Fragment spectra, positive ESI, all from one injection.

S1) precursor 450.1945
69.0343:123[C4H5O+] 79.0550:67[C6H7+] 81.0341:142[C5H5O+] 83.0498:77[C5H7O+] 88.0221:290[C3H6NS+] 91.0548:83[C7H7+] 93.0704:73[C7H9+] 95.0497:69[C6H7O+] 100.0219:63[C4H6NS+] 105.0703:111[C8H9+] 116.0167:213[C4H6NOS+] 117.0703:69[C9H9+] 119.0857:125[C9H11+] 131.0857:95[C10H11+] 138.0550:92[C7H8NO2+] 143.0857:92[C11H11+] 145.1012:92[C11H13+] 157.1012:112[C12H13+] 159.1169:106[C12H15+] 162.0219:93[C5H8NO3S+] 183.1168:76[C14H15+] 187.1118:63[C13H15O+] 273.1485:146[C17H21O3+] 386.1788:67[C22H28NO3S+] 414.1729:139[C23H28NO4S+] 432.1837:999[C23H30NO5S+] 433.1872:77 450.1945:407[precursor]
What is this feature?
Likely formula C23H31NO6S ([M+H]+, ion C23H32NO6S+). CE 27.5.

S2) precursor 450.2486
81.0704:41[C6H9+] 91.0546:42[C7H7+] 95.0497:47[C6H7O+] 95.0861:52[C7H11+] 96.0448:86 105.0703:86[C8H9+] 119.0857:163[C9H11+] 133.1014:50[C10H13+] 143.0858:47[C11H11+] 145.1013:47[C11H13+] 147.1168:128[C11H15+] 149.0231:54[C8H5O3+] 157.1010:88[C12H13+] 159.1167:50[C12H15+] 169.1013:83[C13H13+] 171.1169:60[C13H15+] 183.1171:76[C14H15+] 193.0494:53[C10H9O4+] 195.1165:41[C15H15+] 209.1320:51[C16H17+] 211.1479:75[C16H19+] 225.1634:82[C17H21+] 253.1582:85[C18H21O+] 271.1693:121[C18H23O2+] 295.1688:56 313.1795:999[C20H25O3+] 314.1829:68 450.2485:171[precursor]
What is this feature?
Ion formula probably C24H36NO7+. CE 27.5.

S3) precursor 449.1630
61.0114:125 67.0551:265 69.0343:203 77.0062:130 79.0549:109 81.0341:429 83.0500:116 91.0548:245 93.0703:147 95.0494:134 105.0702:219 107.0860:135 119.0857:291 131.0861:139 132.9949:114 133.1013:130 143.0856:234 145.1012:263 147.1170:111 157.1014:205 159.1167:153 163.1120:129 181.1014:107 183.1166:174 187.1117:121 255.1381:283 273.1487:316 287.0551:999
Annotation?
Ranked ion formulas (unconfirmed): C23H29O7S+ (score 0.73, explains 90%). Top candidate: [M+H]+ of C23H28O7S. Assuming C23H29O7S+: assigned ions: 287.0551 C15H11O6+, 273.1487 C17H21O3+, 255.1381 C17H19O2+, 187.1117 C13H15O+, 183.1166 C14H15+, 181.1014 C14H13+, 163.1120 C11H15O+, 159.1167 C12H15+, 157.1014 C12H13+, 147.1170 C11H15+, 145.1012 C11H13+, 143.0856 C11H11+, 133.1013 C10H13+, 132.9949 C4H5O3S+, 131.0861 C10H11+, 119.0857 C9H11+, 107.0860 C8H11+, 105.0702 C8H9+, 95.0494 C6H7O+, 93.0703 C7H9+, 91.0548 C7H7+, 83.0500 C5H7O+, 81.0341 C5H5O+, 79.0549 C6H7+, 77.0062 C2H5OS+, 69.0343 C4H5O+, 67.0551 C5H7+, 61.0114 C2H5S+. CE 27.5.

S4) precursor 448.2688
69.0706:50[C5H9+] 81.0704:38 93.0704:70[C7H9+] 95.0860:42[C7H11+] 98.9848:46 105.0703:38 119.0857:49[C9H11+] 131.0855:36 143.0856:39 145.1011:110[C11H13+] 156.0933:59 157.1011:92[C12H13+] 159.1168:107[C12H15+] 170.1089:81 171.1167:218[C13H15+] 183.1165:35 185.1324:125[C14H17+] 186.1399:39 195.1168:99[C15H15+] 197.1322:66[C15H17+] 199.1479:70[C15H19+] 209.1322:42[C16H17+] 235.1482:35 237.1634:82[C18H21+] 297.1850:48[C20H25O2+] 315.1951:999[C20H27O3+] 316.1984:72 448.2669:96[precursor]
Annotation?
Ion formula probably C25H38NO6+. CE 27.5.

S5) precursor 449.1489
55.0551:67[C4H7+] 57.0708:236[C4H9+] 65.0394:71[C5H5+] 83.0498:684[C5H7O+] 91.0548:57[C7H7+] 98.9846:85[H4O4P+] 141.0699:34 147.1169:46[C11H15+] 151.0155:94[C4H8O4P+] 163.0156:43[C5H8O4P+] 175.0156:89[C6H8O4P+] 227.0463:31 260.9920:31 337.0235:586[C11H15O8P2+] 393.0861:999[C15H23O8P2+] 394.0890:37 449.1479:42[precursor]
What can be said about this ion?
[M+H]+ of C19H30O8P2; best candidate, uncertain: CC(C)(C)c1ccc(OP2(=O)OCC3(COP(=O)(O)OC3)CO2)c(C(C)(C)C)c1. CE 27.5.
Candidates for C19H30O8P2 [M+H]+, with the chance of each: CC(C)(C)c1ccc(OP2(=O)OCC3(COP(=O)(O)OC3)CO2)c(C(C)(C)C)c1: 0.55; other: 0.45

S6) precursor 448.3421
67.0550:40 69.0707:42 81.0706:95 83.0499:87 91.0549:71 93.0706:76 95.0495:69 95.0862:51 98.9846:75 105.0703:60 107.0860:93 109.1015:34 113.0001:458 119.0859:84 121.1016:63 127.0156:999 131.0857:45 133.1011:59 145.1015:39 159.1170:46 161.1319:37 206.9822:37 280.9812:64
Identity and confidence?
Ion formula probably C27H46NO4+. Much of the strong signal is not assigned to this ion. CE 27.5.

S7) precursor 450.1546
137.0596:999[C8H9O2+] 140.0341:186[C6H6NO3+] 168.0291:977[C7H6NO4+] 179.0700:166[C10H11O3+] 272.0913:954[C15H14NO4+] 273.0952:35
What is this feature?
Likely formula C25H23NO7 ([M+H]+, ion C25H24NO7+). CE 27.5.

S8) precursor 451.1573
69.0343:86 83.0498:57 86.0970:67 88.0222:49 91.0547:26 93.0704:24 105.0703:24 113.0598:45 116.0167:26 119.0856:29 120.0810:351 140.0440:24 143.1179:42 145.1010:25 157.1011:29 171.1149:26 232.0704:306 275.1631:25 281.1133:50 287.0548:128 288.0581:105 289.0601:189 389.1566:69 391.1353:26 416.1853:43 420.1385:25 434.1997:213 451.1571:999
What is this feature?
Fragments with one fitting formula: 157.1011 C12H13+, 145.1010 C11H13+, 143.1179 C7H15N2O+, 120.0810 C8H10N+, 119.0856 C9H11+, 113.0598 C6H9O2+, 105.0703 C8H9+, 93.0704 C7H9+, 91.0547 C7H7+, 86.0970 C5H12N+, 83.0498 C5H7O+. Often a marker: 120.0810 (phenylalanine immonium), 86.0970 (leucine or isoleucine immonium); isomers are possible. CE 27.5.

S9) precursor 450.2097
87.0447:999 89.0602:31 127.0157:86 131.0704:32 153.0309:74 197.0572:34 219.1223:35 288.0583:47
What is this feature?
Ranked ion formulas (unconfirmed): C21H33NNaO8+ (score 0.22, explains 79%). Fragments with one fitting formula: 87.0447 C4H7O2+. CE 27.5.

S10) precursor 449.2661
55.0551:178[C4H7+] 57.0343:117[C3H5O+] 57.0707:35 67.0551:356[C5H7+] 69.0707:220[C5H9+] 79.0549:121[C6H7+] 81.0705:369[C6H9+] 83.0860:126[C6H11+] 91.0547:56[C7H7+] 93.0704:100[C7H9+] 95.0860:357[C7H11+] 98.9846:43[H4O4P+] 105.0700:47[C8H9+] 107.0858:59[C8H11+] 109.1015:110[C8H13+] 113.0001:943[CH6O4P+] 119.0855:44[C9H11+] 121.1017:40[C9H13+] 123.1169:65[C9H15+] 133.1013:42[C10H13+] 169.0261:292[C4H10O5P+] 187.0365:63[C4H12O6P+] 245.2264:52[C18H29+] 263.2365:73[C18H31O+] 273.0655:54 337.2332:53 337.2733:999[C21H37O3+] 338.2778:45
Identity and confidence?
Likely formula C22H41O7P ([M+H]+, ion C22H42O7P+). CE 27.5.
Candidates for C22H41O7P [M+H]+, with the chance of each: CCCCCC=CCC=CCCCCCCCC(=O)OCC(O)COP(=O)(O)OC: 0.50; CCCCCC=CCC=CCCCCCCCC(=O)OC(CO)COP(=O)(O)OC (in silico): 0.04; other: 0.46

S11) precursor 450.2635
79.0548:43[C6H7+] 87.0445:610[C4H7O2+] 103.0544:36 105.0701:999[C8H9+] 225.1116:64[C12H17O4+]
Identity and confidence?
Likely formula C28H32O4 ([M+NH4]+, ion C28H36NO4+). Class: Benzene and substituted derivatives. CE 27.5.

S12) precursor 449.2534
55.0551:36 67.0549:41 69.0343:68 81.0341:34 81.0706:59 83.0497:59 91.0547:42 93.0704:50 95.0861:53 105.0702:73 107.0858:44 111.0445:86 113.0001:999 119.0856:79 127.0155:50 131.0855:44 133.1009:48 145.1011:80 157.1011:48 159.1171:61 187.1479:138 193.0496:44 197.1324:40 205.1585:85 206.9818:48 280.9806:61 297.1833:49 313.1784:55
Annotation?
Ion formula probably C25H37O7+. Much of the strong signal is not assigned to this ion. CE 27.5.

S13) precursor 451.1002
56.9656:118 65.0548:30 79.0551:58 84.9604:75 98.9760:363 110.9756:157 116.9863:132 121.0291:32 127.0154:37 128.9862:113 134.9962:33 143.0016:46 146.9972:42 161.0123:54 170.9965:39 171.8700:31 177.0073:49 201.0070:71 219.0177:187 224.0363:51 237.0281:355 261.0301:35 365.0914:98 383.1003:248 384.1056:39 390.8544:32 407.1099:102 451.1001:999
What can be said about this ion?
Likely calcium adduct ion: CaC15H25NO12+. CE 27.5.

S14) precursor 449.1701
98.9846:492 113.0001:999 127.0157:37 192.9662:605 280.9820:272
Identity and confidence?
Ranked ion formulas (unconfirmed): C21H31NaO7P+ (score 0.86, explains 97%). Top candidate: [M+Na]+ of C21H31O7P. CE 27.5.

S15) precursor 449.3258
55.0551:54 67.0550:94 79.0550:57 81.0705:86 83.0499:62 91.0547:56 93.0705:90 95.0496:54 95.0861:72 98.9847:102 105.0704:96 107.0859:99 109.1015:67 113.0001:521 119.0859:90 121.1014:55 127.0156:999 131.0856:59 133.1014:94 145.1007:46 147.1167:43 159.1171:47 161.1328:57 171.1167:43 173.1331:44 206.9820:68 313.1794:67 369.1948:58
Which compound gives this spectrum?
Fragments with one fitting formula: 161.1328 C12H17+, 133.1014 C10H13+, 131.0856 C10H11+, 121.1014 C9H13+, 119.0859 C9H11+, 109.1015 C8H13+, 107.0859 C8H11+, 105.0704 C8H9+, 95.0861 C7H11+, 95.0496 C6H7O+, 93.0705 C7H9+, 91.0547 C7H7+, 81.0705 C6H9+. CE 27.5.

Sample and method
Source given for the study: Scutellaria barbata
MS platform: Q Exactive
Title: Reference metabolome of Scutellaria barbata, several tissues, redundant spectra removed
